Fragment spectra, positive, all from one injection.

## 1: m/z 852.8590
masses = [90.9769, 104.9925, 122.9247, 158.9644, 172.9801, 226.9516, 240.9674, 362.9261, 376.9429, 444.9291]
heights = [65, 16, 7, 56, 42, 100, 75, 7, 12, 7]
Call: Likely salt cluster ion: C13H14O24Na13+. Retention time: 62 s.

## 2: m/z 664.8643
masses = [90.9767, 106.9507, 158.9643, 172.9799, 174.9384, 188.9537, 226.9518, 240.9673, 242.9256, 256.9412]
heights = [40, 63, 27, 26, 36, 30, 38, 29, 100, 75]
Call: Reads as inorganic or metal-containing ion. Retention time: 62 s.

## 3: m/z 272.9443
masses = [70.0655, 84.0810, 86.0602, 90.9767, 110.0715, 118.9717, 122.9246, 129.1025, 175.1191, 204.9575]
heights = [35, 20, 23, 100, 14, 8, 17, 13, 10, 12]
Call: By mass alone: 70.0655 C4H8N+. Often a marker: 70.0655 (proline immonium); isomers are possible. No confident formula. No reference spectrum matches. Retention time: 62 s.

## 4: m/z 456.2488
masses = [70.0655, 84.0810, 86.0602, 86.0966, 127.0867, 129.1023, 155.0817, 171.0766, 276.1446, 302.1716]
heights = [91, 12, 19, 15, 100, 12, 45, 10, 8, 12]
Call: By mass alone: 171.0766 C7H11N2O3+, 155.0817 C7H11N2O2+, 129.1023 C6H13N2O+, 127.0867 C6H11N2O+, 86.0966 C5H12N+, 86.0602 C4H8NO+, 84.0810 C5H10N+, 70.0655 C4H8N+. Often a marker: 86.0966 (leucine or isoleucine immonium), 70.0655 (proline immonium); isomers are possible. Formula candidates: C25H34N3O5+, score 0.16. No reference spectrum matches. Retention time: 69 s.

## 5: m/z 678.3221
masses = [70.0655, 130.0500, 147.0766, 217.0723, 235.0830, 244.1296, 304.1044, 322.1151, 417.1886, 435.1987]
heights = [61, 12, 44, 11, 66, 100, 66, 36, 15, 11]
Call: Tentative composition C29H44N9O10+. Class: Polypeptides. Retention time: 69 s.
Assigned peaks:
  244.1296 C10H18N3O4+
  235.0830 C10H11N4O3+
  217.0723 C10H9N4O2+
  147.0766 C5H11N2O3+
  130.0500 C5H8NO3+
  70.0655 C4H8N+

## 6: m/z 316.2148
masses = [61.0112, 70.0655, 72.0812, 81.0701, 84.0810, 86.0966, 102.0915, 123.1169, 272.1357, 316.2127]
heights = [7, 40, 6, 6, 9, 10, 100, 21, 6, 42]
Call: By mass alone: 123.1169 C9H15+, 102.0915 C5H12NO+, 86.0966 C5H12N+, 84.0810 C5H10N+, 81.0701 C6H9+, 72.0812 C4H10N+, 70.0655 C4H8N+. Often a marker: 70.0655 (proline immonium); isomers are possible. No confident formula. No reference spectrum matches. Retention time: 70 s.

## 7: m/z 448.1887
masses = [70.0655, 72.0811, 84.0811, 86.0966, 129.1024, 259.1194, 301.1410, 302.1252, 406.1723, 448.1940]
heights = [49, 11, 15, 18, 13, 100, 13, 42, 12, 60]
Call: By mass alone: 129.1024 C6H13N2O+, 86.0966 C5H12N+, 84.0811 C5H10N+, 72.0811 C4H10N+, 70.0655 C4H8N+. Often a marker: 86.0966 (leucine or isoleucine immonium), 70.0655 (proline immonium); isomers are possible. No confident formula. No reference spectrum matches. Retention time: 70 s.

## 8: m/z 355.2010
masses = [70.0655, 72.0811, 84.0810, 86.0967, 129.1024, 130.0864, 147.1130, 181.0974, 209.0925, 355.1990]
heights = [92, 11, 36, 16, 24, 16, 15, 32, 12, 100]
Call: By mass alone: 147.1130 C6H15N2O2+, 130.0864 C6H12NO2+, 129.1024 C6H13N2O+, 86.0967 C5H12N+, 84.0810 C5H10N+, 72.0811 C4H10N+, 70.0655 C4H8N+. Often a marker: 86.0967 (leucine or isoleucine immonium), 84.0810 (lysine or pipecolate immonium), 70.0655 (proline immonium); isomers are possible. Formula candidates: C21H27N2O3+, score 0.35. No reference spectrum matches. Retention time: 71 s.

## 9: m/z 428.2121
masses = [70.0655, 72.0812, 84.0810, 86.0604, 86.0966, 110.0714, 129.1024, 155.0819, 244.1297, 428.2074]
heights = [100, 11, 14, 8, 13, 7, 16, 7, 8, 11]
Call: By mass alone: 155.0819 C7H11N2O2+, 129.1024 C6H13N2O+, 110.0714 C5H8N3+, 86.0966 C5H12N+, 86.0604 C4H8NO+, 84.0810 C5H10N+, 72.0812 C4H10N+, 70.0655 C4H8N+. Often a marker: 70.0655 (proline immonium); isomers are possible. No confident formula. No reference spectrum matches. Retention time: 72 s.

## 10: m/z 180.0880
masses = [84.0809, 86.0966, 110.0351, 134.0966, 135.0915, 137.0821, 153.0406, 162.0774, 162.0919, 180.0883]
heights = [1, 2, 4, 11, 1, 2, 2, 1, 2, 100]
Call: Tentative composition C7H10N5O+. The call may need more than this one scan. Retention time: 89 s.

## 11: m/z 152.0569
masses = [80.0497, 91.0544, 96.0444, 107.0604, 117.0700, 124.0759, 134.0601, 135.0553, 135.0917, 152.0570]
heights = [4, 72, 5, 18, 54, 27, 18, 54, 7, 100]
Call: Tentative composition C5H6N5O+. Retention time: 91 s.

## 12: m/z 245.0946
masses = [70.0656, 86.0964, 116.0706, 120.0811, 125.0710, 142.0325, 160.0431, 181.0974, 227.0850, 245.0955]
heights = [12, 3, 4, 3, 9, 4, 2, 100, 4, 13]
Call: Tentatively Cyclo(L-Pro-OMet), C[S+]([O-])CCC1NC(=O)C2CCCN2C1=O or a related isomer (C10H16N2O3S, [M+H]+). Class: Carboxylic acids and derivatives. Retention time: 97 s.
Assigned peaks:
  245.0955 C10H17N2O3S+ precursor
  181.0974 C9H13N2O2+
  142.0325 C6H8NOS+
  125.0710 C6H9N2O+
  70.0656 C4H8N+
Structure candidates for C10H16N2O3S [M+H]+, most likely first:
  Cyclo(L-Pro-OMet), C[S+]([O-])CCC1NC(=O)C2CCCN2C1=O, p=0.59
  something else, p=0.41

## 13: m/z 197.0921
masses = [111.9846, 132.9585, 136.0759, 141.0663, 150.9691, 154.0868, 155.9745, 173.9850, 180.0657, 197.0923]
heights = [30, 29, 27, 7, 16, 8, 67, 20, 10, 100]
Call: Tentative composition C9H13N2O3+. The call may need more than this one scan. Much of the strong signal is not assigned to this ion. Retention time: 158 s.

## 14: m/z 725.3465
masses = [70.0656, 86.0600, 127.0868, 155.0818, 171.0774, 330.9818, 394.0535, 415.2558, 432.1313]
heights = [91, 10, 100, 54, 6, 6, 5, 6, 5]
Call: By mass alone: 155.0818 C7H11N2O2+, 127.0868 C6H11N2O+, 86.0600 C4H8NO+, 70.0656 C4H8N+. Often a marker: 70.0656 (proline immonium); isomers are possible. No confident formula. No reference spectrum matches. Retention time: 219 s.

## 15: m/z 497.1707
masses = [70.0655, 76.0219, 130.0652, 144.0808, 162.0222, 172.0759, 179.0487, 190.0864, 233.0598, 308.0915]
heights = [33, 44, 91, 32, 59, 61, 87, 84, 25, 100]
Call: Ion C21H29N4O8S+, likely [M+H]+ of C21H28N4O8S; structure open. Retention time: 256 s.
Assigned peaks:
  190.0864 C11H12NO2+
  172.0759 C11H10NO+
  162.0222 C5H8NO3S+
  144.0808 C10H10N+
  130.0652 C9H8N+
  76.0219 C2H6NS+
  70.0655 C4H8N+
Structure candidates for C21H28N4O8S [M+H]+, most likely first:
  NC(CCC(=O)NC(CSC(c1c[nH]c2ccccc12)C(O)CO)C(=O)NCC(=O)O)C(=O)O (in silico), p=0.21
  something else, p=0.79

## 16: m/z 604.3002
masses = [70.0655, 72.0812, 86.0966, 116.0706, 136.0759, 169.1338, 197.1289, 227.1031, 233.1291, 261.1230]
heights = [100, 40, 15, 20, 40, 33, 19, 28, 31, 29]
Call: Tentatively beta-casochemotide-1, CC(C)C(NC(=O)C1CCCN1C(=O)C(N)Cc1ccc(O)cc1)C(=O)NC(CCC(=O)O)C(=O)N1CCCC1C(=O)O or a related isomer (C29H41N5O9, [M+H]+). Class: Polypeptides. Retention time: 274 s.
Assigned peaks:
  261.1230 C14H17N2O3+
  233.1291 C13H17N2O2+
  227.1031 C10H15N2O4+
  197.1289 C10H17N2O2+
  169.1338 C9H17N2O+
  136.0759 C8H10NO+
  116.0706 C5H10NO2+
  86.0966 C5H12N+
  72.0812 C4H10N+
  70.0655 C4H8N+
Structure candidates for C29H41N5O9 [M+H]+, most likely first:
  beta-casochemotide-1, CC(C)C(NC(=O)C1CCCN1C(=O)C(N)Cc1ccc(O)cc1)C(=O)NC(CCC(=O)O)C(=O)N1CCCC1C(=O)O, p=0.49
  something else, p=0.51

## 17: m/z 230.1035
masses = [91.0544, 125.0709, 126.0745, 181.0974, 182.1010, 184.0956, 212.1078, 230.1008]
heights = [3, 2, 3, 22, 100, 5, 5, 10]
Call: Tentative composition C10H17N2O2S+. What was isolated is the M+1 isotope of that ion. Retention time: 274 s.

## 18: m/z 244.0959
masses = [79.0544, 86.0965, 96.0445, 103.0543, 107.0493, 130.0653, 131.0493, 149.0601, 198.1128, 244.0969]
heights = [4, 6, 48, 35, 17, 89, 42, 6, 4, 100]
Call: Tentative composition C14H14NO3+. Retention time: 280 s.
Assigned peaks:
  244.0969 C14H14NO3+ precursor
  149.0601 C9H9O2+
  131.0493 C9H7O+
  130.0653 C9H8N+
  107.0493 C7H7O+
  103.0543 C8H7+
  96.0445 C5H6NO+
  79.0544 C6H7+
Structure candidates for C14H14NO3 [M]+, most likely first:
  2-(3-hydroxypyridin-1-ium-1-yl)-3-phenylpropanoate, O=C(O)C(Cc1ccccc1)[n+]1cccc(O)c1, p=0.30
  something else, p=0.70

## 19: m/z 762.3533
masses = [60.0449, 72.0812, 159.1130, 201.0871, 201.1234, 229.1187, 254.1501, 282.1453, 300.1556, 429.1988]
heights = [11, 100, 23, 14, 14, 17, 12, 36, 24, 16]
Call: By mass alone: 159.1130 C7H15N2O2+, 72.0812 C4H10N+, 60.0449 C2H6NO+. No confident formula. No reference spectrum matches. Retention time: 294 s.

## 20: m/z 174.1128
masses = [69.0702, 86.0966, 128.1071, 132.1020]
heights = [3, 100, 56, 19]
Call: Tentatively N-acetyl-l-leucine, CC(=O)NC(CC(C)C)C(=O)O or a related isomer (C8H15NO3, [M+H]+). Class: Carboxylic acids and derivatives. Retention time: 301 s.
Assigned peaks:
  132.1020 C6H14NO2+
  128.1071 C7H14NO+
  86.0966 C5H12N+
Structure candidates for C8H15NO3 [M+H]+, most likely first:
  N-acetyl-l-leucine, CC(=O)NC(CC(C)C)C(=O)O, p=0.64
  N-Acetyl-allo-isoleucine, CCC(C)C(NC(C)=O)C(=O)O, p=0.06
  N-acetyl-d-norleucine, CCCCC(NC(C)=O)C(=O)O, p=0.06
  something else, p=0.24

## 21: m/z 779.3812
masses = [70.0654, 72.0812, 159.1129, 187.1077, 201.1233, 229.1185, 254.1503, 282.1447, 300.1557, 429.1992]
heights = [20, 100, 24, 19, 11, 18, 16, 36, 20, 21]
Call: By mass alone: 159.1129 C7H15N2O2+, 72.0812 C4H10N+, 70.0654 C4H8N+. Often a marker: 70.0654 (proline immonium); isomers are possible. No confident formula. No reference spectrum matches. Retention time: 303 s.

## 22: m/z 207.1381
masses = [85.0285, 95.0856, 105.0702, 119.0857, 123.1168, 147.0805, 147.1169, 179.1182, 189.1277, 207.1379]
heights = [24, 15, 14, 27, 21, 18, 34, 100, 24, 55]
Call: Neutral losses: H2O to 189.1277, C2H4O2 to 147.1169. By mass alone: 147.1169 C11H15+, 123.1168 C9H15+, 119.0857 C9H11+, 105.0702 C8H9+, 95.0856 C7H11+, 85.0285 C4H5O2+. No confident formula. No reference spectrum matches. Retention time: 306 s.

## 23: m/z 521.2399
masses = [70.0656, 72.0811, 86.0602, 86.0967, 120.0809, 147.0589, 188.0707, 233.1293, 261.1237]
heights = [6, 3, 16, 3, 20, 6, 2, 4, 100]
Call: Tentative composition C28H33N4O6+. Class: Carboxylic acids and derivatives. Retention time: 315 s.
Assigned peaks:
  261.1237 C14H17N2O3+
  120.0809 C8H10N+
  86.0602 C4H8NO+
  70.0656 C4H8N+

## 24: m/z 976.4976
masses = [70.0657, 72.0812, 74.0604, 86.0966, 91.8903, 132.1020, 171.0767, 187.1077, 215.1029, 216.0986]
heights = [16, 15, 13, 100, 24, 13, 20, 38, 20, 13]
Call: By mass alone: 171.0767 C7H11N2O3+, 132.1020 C6H14NO2+, 86.0966 C5H12N+, 74.0604 C3H8NO+, 72.0812 C4H10N+, 70.0657 C4H8N+. Often a marker: 86.0966 (leucine or isoleucine immonium), 70.0657 (proline immonium); isomers are possible. No confident formula. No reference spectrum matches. Retention time: 332 s.

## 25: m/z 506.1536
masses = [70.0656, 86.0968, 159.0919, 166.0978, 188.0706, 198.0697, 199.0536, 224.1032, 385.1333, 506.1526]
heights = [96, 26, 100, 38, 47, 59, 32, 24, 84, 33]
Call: Ion C22H28N5O5S2+, likely [M+H]+ of C22H27N5O5S2; structure open. Class: Carboxylic acids and derivatives. Retention time: 336 s.
Assigned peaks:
  506.1526 C22H28N5O5S2+ precursor
  385.1333 C19H21N4O3S+
  224.1032 C10H14N3O3+
  198.0697 C8H12N3OS+
  188.0706 C11H10NO2+
  166.0978 C8H12N3O+
  159.0919 C10H11N2+
  86.0968 C5H12N+
  70.0656 C4H8N+

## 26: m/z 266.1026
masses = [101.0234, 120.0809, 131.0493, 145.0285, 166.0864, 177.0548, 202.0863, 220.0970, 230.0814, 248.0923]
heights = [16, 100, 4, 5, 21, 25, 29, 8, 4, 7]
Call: [M+H]+ of C13H15NO5, probably N-succinyl-phenylalanine, O=C(O)CCC(=O)NC(Cc1ccccc1)C(=O)O. Class: Carboxylic acids and derivatives. Retention time: 357 s.
Assigned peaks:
  248.0923 C13H14NO4+
  220.0970 C12H14NO3+
  202.0863 C12H12NO2+
  177.0548 C10H9O3+
  166.0864 C9H12NO2+
  145.0285 C9H5O2+
  131.0493 C9H7O+
  120.0809 C8H10N+ phenylalanine immonium
  101.0234 C4H5O3+
Structure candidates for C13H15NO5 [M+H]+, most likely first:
  N-succinyl-phenylalanine, O=C(O)CCC(=O)NC(Cc1ccccc1)C(=O)O, p=0.74
  something else, p=0.26

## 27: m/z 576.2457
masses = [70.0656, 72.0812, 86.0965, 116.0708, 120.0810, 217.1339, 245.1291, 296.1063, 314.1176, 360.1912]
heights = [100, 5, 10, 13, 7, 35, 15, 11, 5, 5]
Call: By mass alone: 120.0810 C8H10N+, 116.0708 C5H10NO2+, 86.0965 C5H12N+, 72.0812 C4H10N+, 70.0656 C4H8N+. Often a marker: 70.0656 (proline immonium); isomers are possible. No confident formula. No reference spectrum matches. Retention time: 369 s.

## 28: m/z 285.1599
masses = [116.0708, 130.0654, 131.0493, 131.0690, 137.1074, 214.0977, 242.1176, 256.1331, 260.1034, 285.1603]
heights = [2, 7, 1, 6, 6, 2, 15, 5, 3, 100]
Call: By mass alone: 137.1074 C8H13N2+, 130.0654 C9H8N+. Often a marker: 130.0654 (indole methylene); isomers are possible. No confident formula. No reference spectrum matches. Retention time: 373 s.

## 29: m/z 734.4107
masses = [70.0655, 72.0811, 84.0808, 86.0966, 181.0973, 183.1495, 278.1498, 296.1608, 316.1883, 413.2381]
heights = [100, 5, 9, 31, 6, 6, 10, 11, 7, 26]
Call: Tentative composition C35H56N7O10+. Retention time: 390 s.
Assigned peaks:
  278.1498 C14H20N3O3+
  183.1495 C10H19N2O+
  181.0973 C9H13N2O2+
  86.0966 C5H12N+
  84.0808 C5H10N+
  72.0811 C4H10N+
  70.0655 C4H8N+

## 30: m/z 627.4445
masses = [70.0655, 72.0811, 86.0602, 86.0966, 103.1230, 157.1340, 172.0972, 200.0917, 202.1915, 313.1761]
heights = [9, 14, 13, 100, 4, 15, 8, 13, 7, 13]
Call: By mass alone: 172.0972 C8H14NO3+, 157.1340 C8H17N2O+, 86.0966 C5H12N+, 86.0602 C4H8NO+, 72.0811 C4H10N+, 70.0655 C4H8N+. Often a marker: 86.0966 (leucine or isoleucine immonium); isomers are possible. Formula candidates: C31H59N6O7+, score 0.21. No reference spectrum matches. Retention time: 396 s.

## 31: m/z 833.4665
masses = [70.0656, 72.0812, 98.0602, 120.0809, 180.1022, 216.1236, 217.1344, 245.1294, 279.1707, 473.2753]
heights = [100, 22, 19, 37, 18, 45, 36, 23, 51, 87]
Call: By mass alone: 120.0809 C8H10N+, 98.0602 C5H8NO+, 72.0812 C4H10N+, 70.0656 C4H8N+. Often a marker: 120.0809 (phenylalanine immonium), 70.0656 (proline immonium); isomers are possible. No confident formula. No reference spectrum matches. Retention time: 397 s.

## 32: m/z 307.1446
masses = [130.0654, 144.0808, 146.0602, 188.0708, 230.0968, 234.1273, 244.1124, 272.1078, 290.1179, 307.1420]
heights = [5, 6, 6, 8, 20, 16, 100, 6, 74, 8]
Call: [M+H]+ of C19H18N2O2, probably O=C(O)C1Cc2c([nH]c3ccccc23)C(Cc2ccccc2)N1. Retention time: 413 s.
Assigned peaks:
  307.1420 C19H19N2O2+ precursor
  290.1179 C19H16NO2+
  272.1078 C19H14NO+
  244.1124 C18H14N+
  234.1273 C17H16N+
  230.0968 C17H12N+
  188.0708 C11H10NO2+
  146.0602 C9H8NO+
  144.0808 C10H10N+
  130.0654 C9H8N+ indolylmethyl (quinolinium)
Structure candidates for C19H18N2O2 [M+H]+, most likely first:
  O=C(O)C1Cc2c([nH]c3ccccc23)C(Cc2ccccc2)N1, p=0.70
  something else, p=0.30

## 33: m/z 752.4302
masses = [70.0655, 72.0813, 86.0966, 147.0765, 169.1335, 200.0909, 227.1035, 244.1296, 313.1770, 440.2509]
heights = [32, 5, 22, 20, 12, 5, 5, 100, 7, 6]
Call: By mass alone: 147.0765 C5H11N2O3+, 86.0966 C5H12N+, 70.0655 C4H8N+. Often a marker: 86.0966 (leucine or isoleucine immonium), 70.0655 (proline immonium); isomers are possible. No confident formula. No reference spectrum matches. Retention time: 422 s.

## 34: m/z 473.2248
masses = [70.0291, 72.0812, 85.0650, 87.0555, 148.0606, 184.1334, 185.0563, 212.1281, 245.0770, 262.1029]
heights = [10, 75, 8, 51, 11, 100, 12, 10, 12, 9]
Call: By mass alone: 87.0555 C3H7N2O+, 85.0650 C5H9O+, 72.0812 C4H10N+, 70.0291 C3H4NO+. Formula candidates: C20H33N4O9+, score 0.16. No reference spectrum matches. Retention time: 432 s.

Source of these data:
Source given for the study: 818|Bacteroides thetaiotaomicron
Mass spectrometer: Q Exactive
Study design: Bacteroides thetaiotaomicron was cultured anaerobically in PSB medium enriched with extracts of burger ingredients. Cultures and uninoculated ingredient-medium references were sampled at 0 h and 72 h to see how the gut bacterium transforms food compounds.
Extract: C18 SPE, methanol-water (1:1)
Treatment: Fries extract
Medium: PSB
Method: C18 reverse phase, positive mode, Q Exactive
Time: 72 h
Data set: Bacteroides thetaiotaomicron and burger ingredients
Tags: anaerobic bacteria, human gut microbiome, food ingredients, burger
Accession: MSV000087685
